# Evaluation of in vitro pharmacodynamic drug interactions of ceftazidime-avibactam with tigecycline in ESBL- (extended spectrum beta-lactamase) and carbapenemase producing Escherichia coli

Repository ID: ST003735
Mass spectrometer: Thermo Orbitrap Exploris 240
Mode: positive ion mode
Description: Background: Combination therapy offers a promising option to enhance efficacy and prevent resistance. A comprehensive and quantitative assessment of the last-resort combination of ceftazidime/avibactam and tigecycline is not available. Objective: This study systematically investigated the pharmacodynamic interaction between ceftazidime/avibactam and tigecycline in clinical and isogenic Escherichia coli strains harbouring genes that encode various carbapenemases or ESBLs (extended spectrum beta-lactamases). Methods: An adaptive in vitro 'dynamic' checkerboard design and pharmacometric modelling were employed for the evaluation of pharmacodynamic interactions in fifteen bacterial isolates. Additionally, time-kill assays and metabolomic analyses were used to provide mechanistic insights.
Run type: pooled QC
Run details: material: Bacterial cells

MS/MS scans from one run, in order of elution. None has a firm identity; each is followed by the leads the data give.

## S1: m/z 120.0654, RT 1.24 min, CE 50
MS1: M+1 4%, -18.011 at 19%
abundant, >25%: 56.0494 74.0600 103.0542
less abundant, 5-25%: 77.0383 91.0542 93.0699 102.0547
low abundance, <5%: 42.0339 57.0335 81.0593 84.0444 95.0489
Composition C4H10NO3+; not identified further. Likely class: Carboxylic acids and derivatives. Confidence 1.00.
Fragment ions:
- 102.0547: C4H8NO2+ (H2O lost)
- 74.0600: C3H8NO+ (CH2O2 lost)
- 57.0335: C3H5O+ (CH5NO2 lost)
- 56.0494: C3H6N+ (CH2O2 + H2O lost)

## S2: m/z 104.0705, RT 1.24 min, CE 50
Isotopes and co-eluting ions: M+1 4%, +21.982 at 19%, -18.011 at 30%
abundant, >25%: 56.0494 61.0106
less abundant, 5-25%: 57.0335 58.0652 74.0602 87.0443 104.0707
Likely formula C4H9NO2 ([M+H]+, ion C4H10NO2+). Confidence 0.86.
Fragment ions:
- 104.0707: C4H10NO2+ precursor
- 87.0443: C4H7O2+ (NH3 lost)
- 74.0602: C3H8NO+ (CH2O lost)
- 58.0652: C3H8N+ (CH2O2 lost)
- 57.0335: C3H5O+ (CH5NO lost)
- 56.0494: C3H6N+ (CH4O2 lost)
Possible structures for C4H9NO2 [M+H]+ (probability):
- 11% (3-aminooxetan-3-yl)methanol, NC1(CO)COC1
- 89% something else

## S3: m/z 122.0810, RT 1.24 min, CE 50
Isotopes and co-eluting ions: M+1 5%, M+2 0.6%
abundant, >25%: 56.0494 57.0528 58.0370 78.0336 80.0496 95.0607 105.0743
Best ion formula, uncertain: C4H12NO3+. A better scan would help confirm this. Some main peaks are unassigned, so the spectrum may be mixed.

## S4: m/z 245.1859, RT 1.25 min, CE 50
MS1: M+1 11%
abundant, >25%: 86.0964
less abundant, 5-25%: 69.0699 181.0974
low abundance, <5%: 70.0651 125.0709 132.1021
Tentatively H-Leu-Ile-OH, CCC(C)C(NC(=O)C(N)CC(C)C)C(=O)O or a related isomer (C12H24N2O3, [M+H]+). Likely class: Carboxylic acids and derivatives. Confidence 0.57.
Fragment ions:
- 86.0964: C5H12N+
- 69.0699: C5H9+

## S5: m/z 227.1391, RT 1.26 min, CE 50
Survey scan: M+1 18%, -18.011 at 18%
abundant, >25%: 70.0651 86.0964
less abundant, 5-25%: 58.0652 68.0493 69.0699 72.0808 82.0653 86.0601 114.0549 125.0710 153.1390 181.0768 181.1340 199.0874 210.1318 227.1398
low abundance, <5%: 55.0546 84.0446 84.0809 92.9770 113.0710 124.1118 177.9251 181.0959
Likely formula C11H18N2O3 ([M+H]+, ion C11H19N2O3+). Likely class: Carboxylic acids and derivatives. Confidence 0.87.
Fragment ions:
- 227.1398: C11H19N2O3+ precursor
- 181.1340: C10H17N2O+ (CH2O2 lost)
- 153.1390: C9H17N2+ (C2H2O3 lost)
- 125.0710: C6H9N2O+
- 124.1118: C8H14N+
- 114.0549: C5H8NO2+
- 86.0964: C5H12N+
- 86.0601: C4H8NO+
- 82.0653: C5H8N+
- 72.0808: C4H10N+
- 70.0651: C4H8N+
- 69.0699: C5H9+
- 68.0493: C4H6N+
- 58.0652: C3H8N+
Possible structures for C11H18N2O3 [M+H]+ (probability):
- 8% CCC(C)C1NC(=O)C2C(O)CCN2C1=O
- 5% CCC(C)C1NC(=O)C2CCC(O)N2C1=O
- 4% cyclo(2-Hydroxy-Pro-Leu), CC(C)CC1NC(=O)C2(O)CCCN2C1=O
- 4% Staphyloamide A, CCC(C)C1NC(=O)C2(O)CCCN2C1=O
- 3% CC(C)CC1NC(=O)C2C(O)CCN2C1=O
- 76% something else

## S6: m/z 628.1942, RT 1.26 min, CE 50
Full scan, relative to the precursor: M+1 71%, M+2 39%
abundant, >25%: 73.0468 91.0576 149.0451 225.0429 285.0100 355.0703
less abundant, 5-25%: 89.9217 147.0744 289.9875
Reads as siloxane background ion. Confidence 0.95.

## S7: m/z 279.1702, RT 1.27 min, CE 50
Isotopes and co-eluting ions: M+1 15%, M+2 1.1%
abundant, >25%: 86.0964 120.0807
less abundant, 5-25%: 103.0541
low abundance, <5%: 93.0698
Tentatively H-Phe-Leu-OH, CC(C)CC(NC(=O)C(N)Cc1ccccc1)C(=O)O or a related isomer (C15H22N2O3, [M+H]+). Likely class: Carboxylic acids and derivatives. Confidence 0.55.
Fragment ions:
- 120.0807: C8H10N+
- 103.0541: C8H7+
- 86.0964: C5H12N+

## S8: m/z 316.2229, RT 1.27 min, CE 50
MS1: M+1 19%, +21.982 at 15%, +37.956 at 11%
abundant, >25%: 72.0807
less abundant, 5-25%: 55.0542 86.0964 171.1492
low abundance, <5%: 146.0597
[M+H]+ of C15H29N3O4; probably CC(C)C(N)C(=O)NC(C(=O)NC(C(=O)O)C(C)C)C(C)C or a near isomer. Confidence 0.77.
Fragment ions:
- 171.1492: C9H19N2O+
- 86.0964: C5H12N+
- 72.0807: C4H10N+
- 55.0542: C4H7+
Possible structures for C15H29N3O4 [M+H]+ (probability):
- 77% CC(C)C(N)C(=O)NC(C(=O)NC(C(=O)O)C(C)C)C(C)C
- 23% something else
